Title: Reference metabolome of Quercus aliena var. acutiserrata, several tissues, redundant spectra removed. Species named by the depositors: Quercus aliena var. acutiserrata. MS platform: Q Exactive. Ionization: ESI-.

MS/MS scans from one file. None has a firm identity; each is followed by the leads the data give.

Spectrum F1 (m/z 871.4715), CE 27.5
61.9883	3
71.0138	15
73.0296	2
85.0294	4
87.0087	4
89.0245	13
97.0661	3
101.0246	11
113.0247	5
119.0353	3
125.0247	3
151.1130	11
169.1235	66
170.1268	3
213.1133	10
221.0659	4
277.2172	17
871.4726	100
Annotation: By mass alone: 169.1235 C10H17O2-, 151.1130 C10H15O-, 113.0247 C5H5O3-, 101.0246 C4H5O3-, 89.0245 C3H5O3-, 87.0087 C3H3O3-, 85.0294 C4H5O2-, 71.0138 C3H3O2-. Commonly read as 89.0245 (lactate), though other structures fit.

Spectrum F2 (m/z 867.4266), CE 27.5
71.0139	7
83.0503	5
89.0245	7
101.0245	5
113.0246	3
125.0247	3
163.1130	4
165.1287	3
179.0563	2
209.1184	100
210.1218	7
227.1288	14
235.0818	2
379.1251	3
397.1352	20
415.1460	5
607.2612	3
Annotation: By mass alone: 101.0245 C4H5O3-, 89.0245 C3H5O3-, 71.0139 C3H3O2-.

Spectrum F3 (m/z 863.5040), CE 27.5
71.0138	17	C3H3O2-
83.0503	5	C5H7O-
85.0296	4
87.0088	4	C3H3O3-
89.0245	14	C3H5O3-
101.0246	12	C4H5O3-
113.0246	7	C5H5O3-
125.0246	6	C6H5O3-
163.1130	4
209.1184	100	C12H17O3-
210.1218	5
227.1289	13	C12H19O4-
235.0821	5	C9H15O7-
255.2328	57	C16H31O2-
256.2362	4
379.1245	9	C15H23O11-
397.1351	41	C15H25O12-
415.1457	8	C15H27O13-
Annotation: Ion formula probably C43H75O17-.

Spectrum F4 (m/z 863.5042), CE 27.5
71.0138	16	C3H3O2-
83.0503	5	C5H7O-
85.0296	4
87.0088	4	C3H3O3-
89.0245	13	C3H5O3-
101.0245	13	C4H5O3-
113.0246	7	C5H5O3-
125.0246	6	C6H5O3-
209.1183	100	C12H17O3-
210.1216	7
227.1289	13	C12H19O4-
235.0821	5	C9H15O7-
255.2328	54	C16H31O2-
256.2361	6
379.1243	9	C15H23O11-
397.1351	40	C15H25O12-
398.1386	4
415.1457	8	C15H27O13-
Annotation: Ion formula probably C43H75O17-.

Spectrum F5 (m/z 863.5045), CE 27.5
71.0138	13	C3H3O2-
83.0503	5	C5H7O-
87.0089	3
89.0245	11	C3H5O3-
101.0245	10	C4H5O3-
113.0247	6	C5H5O3-
125.0247	5	C6H5O3-
163.1131	4
179.0562	4	C6H11O6-
209.1184	100	C12H17O3-
210.1219	5
227.1290	12	C12H19O4-
235.0822	5	C9H15O7-
255.2328	42	C16H31O2-
256.2363	3
379.1247	9	C15H23O11-
397.1353	31	C15H25O12-
415.1458	8	C15H27O13-
Annotation: Ion formula probably C43H75O17-.

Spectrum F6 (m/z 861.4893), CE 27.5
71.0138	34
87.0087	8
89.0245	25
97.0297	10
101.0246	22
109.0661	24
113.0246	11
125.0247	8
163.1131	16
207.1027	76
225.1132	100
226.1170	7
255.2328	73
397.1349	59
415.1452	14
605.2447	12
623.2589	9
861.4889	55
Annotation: By mass alone: 163.1131 C11H15O-, 125.0247 C6H5O3-, 113.0246 C5H5O3-, 109.0661 C7H9O-, 101.0246 C4H5O3-, 97.0297 C5H5O2-, 89.0245 C3H5O3-, 87.0087 C3H3O3-, 71.0138 C3H3O2-. Commonly read as 89.0245 (lactate), though other structures fit.

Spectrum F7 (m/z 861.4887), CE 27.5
71.0138	27	C3H3O2-
85.0296	7	C4H5O2-
87.0088	6	C3H3O3-
89.0245	18	C3H5O3-
97.0296	11	C5H5O2-
101.0245	18	C4H5O3-
109.0661	31	C7H9O-
113.0246	10	C5H5O3-
125.0247	8	C6H5O3-
163.1130	18	C11H15O-
207.1028	100	C12H15O3-
225.1133	33	C12H17O4-
255.2329	74	C16H31O2-
256.2368	7
379.1245	9	C15H23O11-
397.1352	50	C15H25O12-
415.1452	12	C15H27O13-
861.4883	56	precursor
Annotation: Likely formula C43H74O17 ([M-H]-, ion C43H73O17-).

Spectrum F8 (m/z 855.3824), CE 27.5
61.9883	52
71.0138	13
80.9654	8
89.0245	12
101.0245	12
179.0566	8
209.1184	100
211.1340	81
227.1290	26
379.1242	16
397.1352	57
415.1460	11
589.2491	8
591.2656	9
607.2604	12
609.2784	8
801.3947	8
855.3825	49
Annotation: By mass alone: 101.0245 C4H5O3-, 89.0245 C3H5O3-, 71.0138 C3H3O2-.

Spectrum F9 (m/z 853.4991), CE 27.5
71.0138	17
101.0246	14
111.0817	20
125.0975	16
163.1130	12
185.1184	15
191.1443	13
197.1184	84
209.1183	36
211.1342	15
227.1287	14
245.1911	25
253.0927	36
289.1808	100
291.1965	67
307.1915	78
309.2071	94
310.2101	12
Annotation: By mass alone: 163.1130 C11H15O-, 125.0975 C8H13O-, 111.0817 C7H11O-, 101.0246 C4H5O3-, 71.0138 C3H3O2-.

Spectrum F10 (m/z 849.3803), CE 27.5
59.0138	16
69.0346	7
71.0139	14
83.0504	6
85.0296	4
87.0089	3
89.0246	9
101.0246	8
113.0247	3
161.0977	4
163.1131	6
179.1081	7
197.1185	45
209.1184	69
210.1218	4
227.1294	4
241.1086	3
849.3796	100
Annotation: By mass alone: 163.1131 C11H15O-, 101.0246 C4H5O3-, 89.0246 C3H5O3-, 85.0296 C4H5O2-, 83.0504 C5H7O-, 71.0139 C3H3O2-, 69.0346 C4H5O-, 59.0138 C2H3O2-.

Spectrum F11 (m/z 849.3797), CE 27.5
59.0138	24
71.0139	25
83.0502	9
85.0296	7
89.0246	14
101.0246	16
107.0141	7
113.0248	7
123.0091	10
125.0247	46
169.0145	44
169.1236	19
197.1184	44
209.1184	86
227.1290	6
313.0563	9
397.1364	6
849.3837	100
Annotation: By mass alone: 169.1236 C10H17O2-, 125.0247 C6H5O3-, 113.0248 C5H5O3-, 101.0246 C4H5O3-, 89.0246 C3H5O3-, 85.0296 C4H5O2-, 83.0502 C5H7O-, 71.0139 C3H3O2-, 59.0138 C2H3O2-. Commonly read as 89.0246 (lactate), though other structures fit.

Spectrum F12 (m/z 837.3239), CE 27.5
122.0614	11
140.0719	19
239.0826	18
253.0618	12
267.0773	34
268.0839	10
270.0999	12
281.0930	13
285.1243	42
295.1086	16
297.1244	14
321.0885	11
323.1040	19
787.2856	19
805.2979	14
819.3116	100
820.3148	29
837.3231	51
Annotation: Losses from the precursor: CH4O to 805.2979. By mass alone: 140.0719 C7H10NO2-, 122.0614 C7H8NO-.

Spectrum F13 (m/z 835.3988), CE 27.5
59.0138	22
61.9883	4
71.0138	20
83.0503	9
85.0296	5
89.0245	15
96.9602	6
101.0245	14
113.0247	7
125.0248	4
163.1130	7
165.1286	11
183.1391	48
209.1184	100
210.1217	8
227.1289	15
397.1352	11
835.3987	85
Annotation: By mass alone: 165.1286 C11H17O-, 163.1130 C11H15O-, 113.0247 C5H5O3-, 101.0245 C4H5O3-, 89.0245 C3H5O3-, 83.0503 C5H7O-, 71.0138 C3H3O2-, 59.0138 C2H3O2-. Commonly read as 89.0245 (lactate), though other structures fit.

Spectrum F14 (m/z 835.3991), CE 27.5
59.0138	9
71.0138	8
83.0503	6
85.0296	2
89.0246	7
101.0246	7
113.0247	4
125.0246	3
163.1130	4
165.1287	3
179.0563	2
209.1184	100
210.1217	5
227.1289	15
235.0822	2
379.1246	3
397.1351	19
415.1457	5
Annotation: By mass alone: 101.0246 C4H5O3-, 89.0246 C3H5O3-, 83.0503 C5H7O-, 71.0138 C3H3O2-, 59.0138 C2H3O2-.

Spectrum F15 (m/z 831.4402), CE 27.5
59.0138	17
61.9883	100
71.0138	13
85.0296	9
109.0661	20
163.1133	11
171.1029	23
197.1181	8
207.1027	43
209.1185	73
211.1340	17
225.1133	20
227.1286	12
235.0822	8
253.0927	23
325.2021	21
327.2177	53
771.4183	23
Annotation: By mass alone: 171.1029 C9H15O3-, 163.1133 C11H15O-, 109.0661 C7H9O-, 85.0296 C4H5O2-, 71.0138 C3H3O2-, 59.0138 C2H3O2-.

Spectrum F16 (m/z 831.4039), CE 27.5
59.0138	30	C2H3O2-
61.9883	74
71.0138	26	C3H3O2-
78.9590	7
85.0297	7	C4H5O2-
89.0245	17	C3H5O3-
101.0245	16	C4H5O3-
113.0246	7	C5H5O3-
125.0248	5	C6H5O3-
165.1286	7	C11H17O-
183.1391	52	C11H19O2-
195.1391	10	C12H19O2-
205.1233	8	C13H17O2-
209.1184	9	C12H17O3-
223.1339	42	C13H19O3-
227.1288	6	C12H19O4-
397.1341	8
831.4000	100	precursor
Annotation: Ion formula probably C40H63O18-.

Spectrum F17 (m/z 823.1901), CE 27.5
107.0140	4
117.0348	11	C8H5O-
119.0505	4
145.0298	40	C9H5O2-
151.0039	5
185.0609	3
187.0401	3
227.0350	11	C13H7O4-
229.0506	10	C13H9O4-
255.0298	22
256.0357	3
257.0453	7	C14H9O5-
283.0247	5
284.0327	17	C15H8O6-•
285.0404	100	C15H9O6-
286.0440	9
677.1528	11	C34H29O15-
823.1904	9	precursor
Annotation: Tentatively CC(=O)OC1C(COC(=O)C=Cc2ccc(O)cc2)OC(Oc2c(-c3ccc(O)cc3)oc3cc(O)cc(O)c3c2=O)C(OC(=O)C=Cc2ccc(O)cc2)C1OC(C)=O or a related isomer (C43H36O17, [M-H]-). Class: Flavonoids.
Candidates for C43H36O17 [M-H]-, with the chance of each: CC(=O)OC1C(COC(=O)C=Cc2ccc(O)cc2)OC(Oc2c(-c3ccc(O)cc3)oc3cc(O)cc(O)c3c2=O)C(OC(=O)C=Cc2ccc(O)cc2)C1OC(C)=O: 22%; CC(=O)OCC1OC(Oc2c(-c3ccc(O)cc3)oc3cc(O)cc(O)c3c2=O)C(OC(=O)C=Cc2ccc(O)cc2)C(OC(C)=O)C1OC(=O)C=Cc1ccc(O)cc1: 11%; CC(=O)OC1C(Oc2c(-c3ccc(O)cc3)oc3cc(O)cc(O)c3c2=O)OC(COC(=O)C=Cc2ccc(O)cc2)C(OC(=O)C=Cc2ccc(O)cc2)C1OC(C)=O: 9%; other: 58%

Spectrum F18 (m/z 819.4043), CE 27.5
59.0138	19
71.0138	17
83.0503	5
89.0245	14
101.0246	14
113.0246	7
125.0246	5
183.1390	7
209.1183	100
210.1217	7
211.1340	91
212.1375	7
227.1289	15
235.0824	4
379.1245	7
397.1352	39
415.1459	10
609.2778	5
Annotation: By mass alone: 125.0246 C6H5O3-, 113.0246 C5H5O3-, 101.0246 C4H5O3-, 89.0245 C3H5O3-, 83.0503 C5H7O-, 71.0138 C3H3O2-, 59.0138 C2H3O2-.

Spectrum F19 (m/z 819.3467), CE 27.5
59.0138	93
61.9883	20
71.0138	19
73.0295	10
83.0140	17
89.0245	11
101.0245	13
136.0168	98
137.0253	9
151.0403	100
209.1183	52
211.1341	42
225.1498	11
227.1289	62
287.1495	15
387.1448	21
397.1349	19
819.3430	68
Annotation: By mass alone: 101.0245 C4H5O3-, 89.0245 C3H5O3-, 83.0140 C4H3O2-, 73.0295 C3H5O2-, 71.0138 C3H3O2-, 59.0138 C2H3O2-.

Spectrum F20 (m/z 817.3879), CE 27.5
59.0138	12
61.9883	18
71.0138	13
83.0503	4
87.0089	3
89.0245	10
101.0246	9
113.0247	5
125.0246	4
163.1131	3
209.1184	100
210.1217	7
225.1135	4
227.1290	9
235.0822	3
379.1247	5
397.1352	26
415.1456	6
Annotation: By mass alone: 113.0247 C5H5O3-, 101.0246 C4H5O3-, 89.0245 C3H5O3-, 71.0138 C3H3O2-, 59.0138 C2H3O2-.

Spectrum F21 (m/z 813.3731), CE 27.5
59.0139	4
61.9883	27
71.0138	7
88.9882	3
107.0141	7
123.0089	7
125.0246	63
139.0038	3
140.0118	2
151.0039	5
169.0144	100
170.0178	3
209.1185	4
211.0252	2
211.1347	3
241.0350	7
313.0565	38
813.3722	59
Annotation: By mass alone: 125.0246 C6H5O3-, 71.0138 C3H3O2-.

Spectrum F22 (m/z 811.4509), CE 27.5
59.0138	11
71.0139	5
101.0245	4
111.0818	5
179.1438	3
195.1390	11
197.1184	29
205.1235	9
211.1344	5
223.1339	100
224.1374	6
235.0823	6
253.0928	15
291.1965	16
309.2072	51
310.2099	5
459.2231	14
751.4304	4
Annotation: By mass alone: 111.0818 C7H11O-, 71.0139 C3H3O2-, 59.0138 C2H3O2-.

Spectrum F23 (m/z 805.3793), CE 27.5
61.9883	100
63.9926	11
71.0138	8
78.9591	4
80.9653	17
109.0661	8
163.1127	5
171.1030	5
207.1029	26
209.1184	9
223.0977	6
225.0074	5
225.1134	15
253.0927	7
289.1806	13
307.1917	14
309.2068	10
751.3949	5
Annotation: By mass alone: 171.1030 C9H15O3-, 109.0661 C7H9O-, 71.0138 C3H3O2-.

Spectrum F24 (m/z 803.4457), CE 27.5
59.0138	16	C2H3O2-
61.9883	100
71.0139	42	C3H3O2-
89.0246	11	C3H5O3-
101.0246	13	C4H5O3-
171.1029	30	C9H15O3-
193.1234	9	C12H17O2-
207.1025	17	C12H15O3-
209.1184	41	C12H17O3-
211.1341	73	C12H19O3-
225.1133	20	C12H17O4-
225.1489	10	C13H21O3-
241.1446	18	C13H21O4-
253.0928	14	C9H17O8-
285.0401	22	C15H9O6-
341.2333	59	C19H33O5-
397.1349	16	C15H25O12-
803.4450	11	precursor
Annotation: Ion formula probably C40H67O16-.

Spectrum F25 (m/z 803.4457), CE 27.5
59.0138	16	C2H3O2-
61.9883	100
71.0139	42	C3H3O2-
89.0246	11	C3H5O3-
101.0246	13	C4H5O3-
171.1029	30	C9H15O3-
193.1234	9	C12H17O2-
207.1025	17	C12H15O3-
209.1184	41	C12H17O3-
211.1341	73	C12H19O3-
225.1133	20	C12H17O4-
225.1489	10	C13H21O3-
241.1446	18	C13H21O4-
253.0928	14	C9H17O8-
285.0401	22	C15H9O6-
341.2333	59	C19H33O5-
397.1349	16	C15H25O12-
803.4450	11	precursor
Annotation: Ion formula probably C40H67O16-.
